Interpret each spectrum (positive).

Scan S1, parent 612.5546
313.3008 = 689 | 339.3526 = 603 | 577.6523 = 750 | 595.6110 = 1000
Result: Best ion formula, uncertain: C37H74NO5+. Some main peaks are unassigned, so the spectrum may be mixed. It comes off at 61.0 min.

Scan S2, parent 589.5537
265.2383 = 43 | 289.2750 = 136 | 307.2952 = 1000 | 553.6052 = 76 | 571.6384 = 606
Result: Composition C39H73O3+; not identified further. A better scan would help confirm this. Some main peaks are unassigned, so the spectrum may be mixed. It comes off at 61.1 min.

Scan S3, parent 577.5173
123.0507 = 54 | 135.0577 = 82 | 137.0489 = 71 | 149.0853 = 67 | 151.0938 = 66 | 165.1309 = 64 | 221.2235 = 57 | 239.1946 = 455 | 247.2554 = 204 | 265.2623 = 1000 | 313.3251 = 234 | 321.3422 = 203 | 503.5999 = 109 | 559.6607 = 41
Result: Composition C37H69O4+; not identified further. A better scan would help confirm this. Some main peaks are unassigned, so the spectrum may be mixed. It comes off at 61.1 min.

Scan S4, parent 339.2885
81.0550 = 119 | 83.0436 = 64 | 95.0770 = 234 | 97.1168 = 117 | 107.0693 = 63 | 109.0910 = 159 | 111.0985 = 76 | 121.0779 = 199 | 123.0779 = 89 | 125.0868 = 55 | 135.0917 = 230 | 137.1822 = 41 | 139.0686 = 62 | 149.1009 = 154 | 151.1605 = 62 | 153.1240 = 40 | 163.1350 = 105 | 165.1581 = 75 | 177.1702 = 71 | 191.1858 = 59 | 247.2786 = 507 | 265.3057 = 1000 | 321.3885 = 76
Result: Composition C21H39O3+; not identified further. A better scan would help confirm this. Some main peaks are unassigned, so the spectrum may be mixed. It comes off at 61.1 min.

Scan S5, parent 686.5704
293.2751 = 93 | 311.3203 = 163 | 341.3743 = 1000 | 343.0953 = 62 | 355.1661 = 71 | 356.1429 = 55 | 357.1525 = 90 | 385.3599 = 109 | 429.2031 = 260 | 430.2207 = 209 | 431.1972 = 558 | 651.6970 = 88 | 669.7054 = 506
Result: Composition C43H76NO5+; not identified further. A better scan would help confirm this. Some main peaks are unassigned, so the spectrum may be mixed. It comes off at 61.2 min.

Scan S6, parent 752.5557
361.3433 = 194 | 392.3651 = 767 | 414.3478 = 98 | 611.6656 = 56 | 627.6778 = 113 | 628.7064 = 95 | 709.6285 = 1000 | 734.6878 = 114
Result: Best ion formula, uncertain: C43H79NO7P+. A better scan would help confirm this. Some main peaks are unassigned, so the spectrum may be mixed. It comes off at 61.2 min.

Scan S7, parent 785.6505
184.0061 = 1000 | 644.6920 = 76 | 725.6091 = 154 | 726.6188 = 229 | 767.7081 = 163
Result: Best ion formula, uncertain: C45H90N2O6P+. A better scan would help confirm this. It comes off at 61.3 min.

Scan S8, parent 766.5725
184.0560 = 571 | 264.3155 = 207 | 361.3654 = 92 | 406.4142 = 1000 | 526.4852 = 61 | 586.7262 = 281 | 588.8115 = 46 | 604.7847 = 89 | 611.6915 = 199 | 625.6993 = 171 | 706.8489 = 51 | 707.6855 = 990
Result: Best ion formula, uncertain: C44H81NO7P+. Some main peaks are unassigned, so the spectrum may be mixed. It comes off at 61.4 min.

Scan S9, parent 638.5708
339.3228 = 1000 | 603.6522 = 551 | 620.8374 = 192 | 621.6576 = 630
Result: Composition C39H76NO5+; not identified further. A better scan would help confirm this. Some main peaks are unassigned, so the spectrum may be mixed. It comes off at 61.4 min.

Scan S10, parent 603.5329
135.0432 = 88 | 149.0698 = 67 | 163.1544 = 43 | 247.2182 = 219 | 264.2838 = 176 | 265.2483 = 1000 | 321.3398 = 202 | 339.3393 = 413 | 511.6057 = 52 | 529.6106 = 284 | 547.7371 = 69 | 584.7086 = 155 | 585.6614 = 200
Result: Best ion formula, uncertain: C39H71O4+. Some main peaks are unassigned, so the spectrum may be mixed. It comes off at 61.5 min.

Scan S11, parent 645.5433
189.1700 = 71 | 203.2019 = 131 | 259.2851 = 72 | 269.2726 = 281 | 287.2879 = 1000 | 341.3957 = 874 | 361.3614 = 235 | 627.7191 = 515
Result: Composition C41H73O5+; not identified further. A better scan would help confirm this. Some main peaks are unassigned, so the spectrum may be mixed. It comes off at 61.6 min.

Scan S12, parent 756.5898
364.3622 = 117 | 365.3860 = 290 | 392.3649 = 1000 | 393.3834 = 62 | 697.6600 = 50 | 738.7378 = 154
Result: Composition C43H83NO7P+; not identified further. Class: Glycerophospholipids. A better scan would help confirm this. Confidence 0.98. It comes off at 61.6 min.

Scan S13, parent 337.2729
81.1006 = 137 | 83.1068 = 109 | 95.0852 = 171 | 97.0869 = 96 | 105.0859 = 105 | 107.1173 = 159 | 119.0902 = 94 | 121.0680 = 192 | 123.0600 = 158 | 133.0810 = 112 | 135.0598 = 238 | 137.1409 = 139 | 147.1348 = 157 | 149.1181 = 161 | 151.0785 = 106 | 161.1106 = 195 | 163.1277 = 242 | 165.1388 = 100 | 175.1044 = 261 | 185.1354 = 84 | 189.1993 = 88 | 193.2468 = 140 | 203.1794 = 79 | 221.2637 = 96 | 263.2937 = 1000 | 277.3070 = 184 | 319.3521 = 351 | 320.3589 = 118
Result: Best ion formula, uncertain: C21H37O3+. Some main peaks are unassigned, so the spectrum may be mixed. It comes off at 61.7 min.

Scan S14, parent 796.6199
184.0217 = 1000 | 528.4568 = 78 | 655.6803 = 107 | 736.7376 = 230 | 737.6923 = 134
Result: Best ion formula, uncertain: C46H87NO7P+. Some main peaks are unassigned, so the spectrum may be mixed. It comes off at 61.7 min.

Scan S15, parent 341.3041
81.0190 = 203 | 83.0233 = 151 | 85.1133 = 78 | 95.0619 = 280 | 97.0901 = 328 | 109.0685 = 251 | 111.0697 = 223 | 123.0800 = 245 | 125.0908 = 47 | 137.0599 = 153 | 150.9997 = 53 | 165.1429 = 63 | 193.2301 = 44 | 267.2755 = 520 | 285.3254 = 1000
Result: Composition C21H41O3+; not identified further. A better scan would help confirm this. Some main peaks are unassigned, so the spectrum may be mixed. It comes off at 61.7 min.

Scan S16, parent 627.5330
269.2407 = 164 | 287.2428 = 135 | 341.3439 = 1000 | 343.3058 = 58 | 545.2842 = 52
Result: Best ion formula, uncertain: C41H71O4+. A better scan would help confirm this. It comes off at 61.8 min.

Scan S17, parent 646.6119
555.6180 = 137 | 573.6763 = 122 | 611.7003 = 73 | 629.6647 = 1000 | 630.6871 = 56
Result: Composition C42H80NO3+; not identified further. A better scan would help confirm this. Some main peaks are unassigned, so the spectrum may be mixed. It comes off at 62.2 min.

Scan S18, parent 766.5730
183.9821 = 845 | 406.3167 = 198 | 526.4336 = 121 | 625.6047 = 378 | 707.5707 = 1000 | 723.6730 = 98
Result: Tentatively the lipid PC 36:3 (C44H82NO8P, [M+H-H2O]+). It comes off at 62.5 min.

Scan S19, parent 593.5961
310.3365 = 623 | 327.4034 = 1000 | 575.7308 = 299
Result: Composition C38H77N2O2+; not identified further. A better scan would help confirm this. Some main peaks are unassigned, so the spectrum may be mixed. It comes off at 62.7 min.

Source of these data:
Sample origin: Papio anubis
Instrument: LTQ Orbitrap Velos (Thermo Scientific)
Material: fetal cardiac tissue
Dataset: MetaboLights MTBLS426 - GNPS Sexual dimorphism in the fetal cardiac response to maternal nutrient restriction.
